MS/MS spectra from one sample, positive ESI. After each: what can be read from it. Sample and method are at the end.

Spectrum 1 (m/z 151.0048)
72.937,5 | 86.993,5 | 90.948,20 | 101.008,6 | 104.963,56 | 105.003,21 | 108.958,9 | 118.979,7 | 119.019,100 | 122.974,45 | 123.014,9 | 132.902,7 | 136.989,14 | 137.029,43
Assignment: Reads as inorganic or metal-containing ion. This scan alone may not settle the call. Observed at 1.6 min.

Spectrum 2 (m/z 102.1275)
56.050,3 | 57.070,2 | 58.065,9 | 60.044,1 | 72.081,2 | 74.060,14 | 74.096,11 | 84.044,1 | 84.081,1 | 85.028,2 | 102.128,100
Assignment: The ion is C6H16N+. Likely class: Organonitrogen compounds. Observed at 1.7 min.
Annotated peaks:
- 57.070 C4H9+ (C2H7N lost)
- 58.065 C3H8N+ (C3H8 lost)
- 72.081 C4H10N+ (C2H6 lost)
- 74.096 C4H12N+ (C2H4 lost)
- 102.128 C6H16N+ precursor

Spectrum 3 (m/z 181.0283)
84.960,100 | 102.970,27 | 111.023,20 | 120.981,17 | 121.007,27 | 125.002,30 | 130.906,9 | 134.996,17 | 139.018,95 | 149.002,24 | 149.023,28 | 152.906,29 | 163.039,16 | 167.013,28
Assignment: Likely calcium adduct ion: CaC6H9N2O2+. Observed at 1.7 min.

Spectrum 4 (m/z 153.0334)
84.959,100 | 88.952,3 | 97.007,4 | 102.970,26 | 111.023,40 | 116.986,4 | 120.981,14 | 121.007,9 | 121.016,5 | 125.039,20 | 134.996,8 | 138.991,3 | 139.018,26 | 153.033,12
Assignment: Precursor loses CO to 125.039, C2H2O to 111.023. No confident formula. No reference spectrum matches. Observed at 1.7 min.

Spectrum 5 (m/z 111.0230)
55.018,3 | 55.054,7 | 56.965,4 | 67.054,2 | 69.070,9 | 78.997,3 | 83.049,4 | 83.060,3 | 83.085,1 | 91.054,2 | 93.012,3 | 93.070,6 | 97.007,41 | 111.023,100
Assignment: Tentative composition C9H3+. May be an in-source fragment. Observed at 1.7 min.

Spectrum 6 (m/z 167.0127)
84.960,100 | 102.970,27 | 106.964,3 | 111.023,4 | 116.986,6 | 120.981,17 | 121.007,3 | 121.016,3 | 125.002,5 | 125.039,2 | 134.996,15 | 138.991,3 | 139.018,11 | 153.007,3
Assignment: Likely calcium adduct ion: CaC5H7N2O2+. Observed at 1.7 min.

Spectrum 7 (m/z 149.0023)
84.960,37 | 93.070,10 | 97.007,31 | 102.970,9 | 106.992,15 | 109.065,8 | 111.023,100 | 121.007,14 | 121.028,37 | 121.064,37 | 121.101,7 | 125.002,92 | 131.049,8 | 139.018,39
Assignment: Precursor loses CO to 121.007, C2H2O to 106.992. No confident formula. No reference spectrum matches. Observed at 1.7 min.

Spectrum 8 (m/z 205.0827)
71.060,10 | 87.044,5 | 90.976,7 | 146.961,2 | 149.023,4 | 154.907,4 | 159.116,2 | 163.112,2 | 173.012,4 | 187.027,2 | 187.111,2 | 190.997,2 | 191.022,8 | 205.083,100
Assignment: Tentative composition C10H14NaO3+. This ion alone may not settle the call. Observed at 1.7 min.

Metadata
Instrument: Q Exactive HF
Material: river surface water
Setting: river, Luxembourg monitoring
Extract: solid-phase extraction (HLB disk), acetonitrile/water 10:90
Method: LC-HRMS Q Exactive HF, positive mode
Project: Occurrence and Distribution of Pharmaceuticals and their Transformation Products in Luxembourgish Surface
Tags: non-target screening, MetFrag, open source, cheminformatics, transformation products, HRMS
